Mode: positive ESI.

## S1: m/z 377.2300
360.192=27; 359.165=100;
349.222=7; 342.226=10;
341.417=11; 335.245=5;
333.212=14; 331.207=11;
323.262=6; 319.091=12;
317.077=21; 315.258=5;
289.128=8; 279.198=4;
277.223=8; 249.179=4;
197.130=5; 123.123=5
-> Best ion formula, uncertain: C20H34NaO5+. A better scan would help confirm this. RT = 62 s

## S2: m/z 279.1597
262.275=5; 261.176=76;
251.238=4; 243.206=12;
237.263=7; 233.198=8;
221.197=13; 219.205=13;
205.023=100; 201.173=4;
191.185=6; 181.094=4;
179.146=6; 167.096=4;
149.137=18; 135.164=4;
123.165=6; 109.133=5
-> Best ion formula, uncertain: C16H23O4+. Much of the strong signal is not assigned to this ion. RT = 81 s

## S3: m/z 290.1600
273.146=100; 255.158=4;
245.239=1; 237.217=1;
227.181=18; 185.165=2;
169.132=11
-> Ion formula C13H24NO6+; adduct and structure open. A better scan would help confirm this. Much of the strong signal is not assigned to this ion. RT = 85 s

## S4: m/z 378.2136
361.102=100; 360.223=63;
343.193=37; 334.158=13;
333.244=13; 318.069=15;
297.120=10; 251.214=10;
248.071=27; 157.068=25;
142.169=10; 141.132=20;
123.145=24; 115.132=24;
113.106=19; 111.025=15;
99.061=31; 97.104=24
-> Best ion formula, uncertain: C17H32NO8+. A better scan would help confirm this. Much of the strong signal is not assigned to this ion. RT = 96 s

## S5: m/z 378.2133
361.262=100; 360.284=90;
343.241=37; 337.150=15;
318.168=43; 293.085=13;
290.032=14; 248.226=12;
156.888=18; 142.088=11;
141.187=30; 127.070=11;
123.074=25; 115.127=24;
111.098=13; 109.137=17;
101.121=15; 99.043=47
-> Best ion formula, uncertain: C17H32NO8+. A better scan would help confirm this. RT = 121 s

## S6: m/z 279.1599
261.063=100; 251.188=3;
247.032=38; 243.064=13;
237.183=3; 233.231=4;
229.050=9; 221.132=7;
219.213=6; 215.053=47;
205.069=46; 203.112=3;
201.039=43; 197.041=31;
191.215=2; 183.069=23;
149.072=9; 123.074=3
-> Best ion formula, uncertain: C16H23O4+. A better scan would help confirm this. Much of the strong signal is not assigned to this ion. RT = 130 s

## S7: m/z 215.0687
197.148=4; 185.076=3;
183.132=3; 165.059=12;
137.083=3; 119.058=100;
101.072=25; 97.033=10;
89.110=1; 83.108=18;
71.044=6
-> Best ion formula, uncertain: C11H12NaO3+. A better scan would help confirm this. Much of the strong signal is not assigned to this ion. RT = 137 s

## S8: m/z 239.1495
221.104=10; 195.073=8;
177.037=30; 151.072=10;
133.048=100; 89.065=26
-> Ion formula C10H23O6+; adduct and structure open. A better scan would help confirm this. Much of the strong signal is not assigned to this ion. RT = 144 s

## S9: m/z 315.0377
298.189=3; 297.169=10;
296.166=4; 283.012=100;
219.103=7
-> Neutral losses: CH4O to 283.012. Tentative formulas, best first: C14H11N4OS2+, score 0.13. RT = 145 s

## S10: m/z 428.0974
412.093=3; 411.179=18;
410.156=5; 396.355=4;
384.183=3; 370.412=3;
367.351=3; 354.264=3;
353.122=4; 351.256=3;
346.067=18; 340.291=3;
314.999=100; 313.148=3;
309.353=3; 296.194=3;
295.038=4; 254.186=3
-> Best ion formula, uncertain: C21H23BrN3O2+. A better scan would help confirm this. RT = 150 s

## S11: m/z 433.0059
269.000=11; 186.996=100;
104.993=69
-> Reads as salt cluster ion (C10H15O10Na6+). Estimated probability 0.87. RT = 156 s

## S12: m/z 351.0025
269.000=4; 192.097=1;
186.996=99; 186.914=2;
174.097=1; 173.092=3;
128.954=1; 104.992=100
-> Reads as salt cluster ion (C8H12O8Na5+). Estimated probability 0.97. RT = 157 s

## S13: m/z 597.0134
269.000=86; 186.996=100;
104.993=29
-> Reads as salt cluster ion (C14H21O14Na8+). Estimated probability 0.94. RT = 158 s

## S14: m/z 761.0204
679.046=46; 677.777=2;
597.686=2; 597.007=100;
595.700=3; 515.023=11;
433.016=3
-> Reads as salt cluster ion (C18H27O18Na10+). A better scan would help confirm this. Estimated probability 0.83. RT = 160 s

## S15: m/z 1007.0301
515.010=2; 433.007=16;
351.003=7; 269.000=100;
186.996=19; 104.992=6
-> Reads as salt cluster ion (C24H36O24Na13+). Estimated probability 0.54. RT = 162 s

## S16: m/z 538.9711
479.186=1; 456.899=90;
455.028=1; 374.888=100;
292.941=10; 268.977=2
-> Reads as inorganic or metal-containing ion. A better scan would help confirm this. Estimated probability 0.78. RT = 165 s

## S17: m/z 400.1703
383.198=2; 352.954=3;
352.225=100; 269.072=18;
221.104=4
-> Ion formula C21H26N3O3S+; adduct and structure open. A better scan would help confirm this. RT = 175 s

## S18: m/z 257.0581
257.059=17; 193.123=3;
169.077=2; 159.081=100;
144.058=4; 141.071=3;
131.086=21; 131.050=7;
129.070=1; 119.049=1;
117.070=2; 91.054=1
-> Neutral losses: H3PO4 to 159.081. Tentative formulas, best first: C11H14O5P+, score 0.52; C12H14ClO4+, score 0.37; C13H14KO3+, score 0.10. If right, neutral C11H13O5P, [M+H]+. If C11H14O5P+: assigned ions: 159.081 C11H11O+, 131.086 C10H11+, 131.050 C9H7O+. RT = 180 s

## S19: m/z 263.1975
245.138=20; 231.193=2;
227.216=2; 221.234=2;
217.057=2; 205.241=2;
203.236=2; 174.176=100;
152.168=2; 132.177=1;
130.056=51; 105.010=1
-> Ion formula C12H27N2O4+; adduct and structure open. A better scan would help confirm this. Much of the strong signal is not assigned to this ion. RT = 182 s

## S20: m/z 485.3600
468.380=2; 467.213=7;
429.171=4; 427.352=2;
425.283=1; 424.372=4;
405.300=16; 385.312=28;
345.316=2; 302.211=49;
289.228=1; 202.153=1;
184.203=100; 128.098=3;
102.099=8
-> Ion formula C26H49N2O6+; adduct and structure open. A better scan would help confirm this. RT = 204 s

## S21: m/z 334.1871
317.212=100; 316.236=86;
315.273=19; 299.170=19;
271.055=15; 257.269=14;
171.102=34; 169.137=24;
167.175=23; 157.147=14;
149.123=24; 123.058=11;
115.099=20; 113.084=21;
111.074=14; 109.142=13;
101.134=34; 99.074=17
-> Ion formula C15H28NO7+; adduct and structure open. A better scan would help confirm this. Much of the strong signal is not assigned to this ion. RT = 207 s

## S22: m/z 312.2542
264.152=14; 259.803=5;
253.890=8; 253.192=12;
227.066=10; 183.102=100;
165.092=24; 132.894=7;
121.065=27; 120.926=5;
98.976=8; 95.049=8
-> Best ion formula, uncertain: C18H34NO3+. Another ion of the same compound would help confirm this. Estimated probability 0.80. RT = 210 s.
Fragment ions: 95.049 = C6H7O+ | 121.065 = C8H9O+ | 165.092 = C10H13O2+ | 183.102 = C10H15O3+

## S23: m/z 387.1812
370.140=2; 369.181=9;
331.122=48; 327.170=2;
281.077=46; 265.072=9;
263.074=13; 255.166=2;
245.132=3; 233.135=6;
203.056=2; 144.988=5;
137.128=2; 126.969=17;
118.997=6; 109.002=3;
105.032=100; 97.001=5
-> Best ion formula, uncertain: C22H27O6+. A better scan would help confirm this. Much of the strong signal is not assigned to this ion. RT = 214 s

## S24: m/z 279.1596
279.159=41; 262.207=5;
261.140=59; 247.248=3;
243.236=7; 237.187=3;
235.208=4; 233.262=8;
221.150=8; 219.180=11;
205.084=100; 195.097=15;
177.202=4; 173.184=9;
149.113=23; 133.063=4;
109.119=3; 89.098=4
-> Ion formula C16H23O4+; adduct and structure open. A better scan would help confirm this. Much of the strong signal is not assigned to this ion. RT = 222 s

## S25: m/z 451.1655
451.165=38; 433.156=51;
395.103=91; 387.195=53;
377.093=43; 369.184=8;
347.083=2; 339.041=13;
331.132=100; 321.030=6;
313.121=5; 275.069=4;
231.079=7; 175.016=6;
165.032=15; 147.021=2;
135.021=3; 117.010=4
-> Neutral losses: H2O to 433.156, C4H8 to 395.103. Tentative formulas, best first: C19H33O8P2+, score 0.77; C24H29NaO5P+, score 0.11. If right, neutral C19H32O8P2, [M+H]+. If C19H33O8P2+: fragments: 433.156 C19H31O7P2+, 395.103 C15H25O8P2+, 377.093 C15H23O7P2+, 369.184 C19H30O5P+, 339.041 C11H17O8P2+, 321.030 C11H15O7P2+, 313.121 C15H22O5P+, 231.079 C10H16O4P+, 175.016 C6H8O4P+, 165.032 C5H10O4P+. RT = 230 s

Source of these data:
MS platform: LTQ Velos ETD
Run type: pooled QC
Method: LC-MS/MS lipidomics, positive mode
Study: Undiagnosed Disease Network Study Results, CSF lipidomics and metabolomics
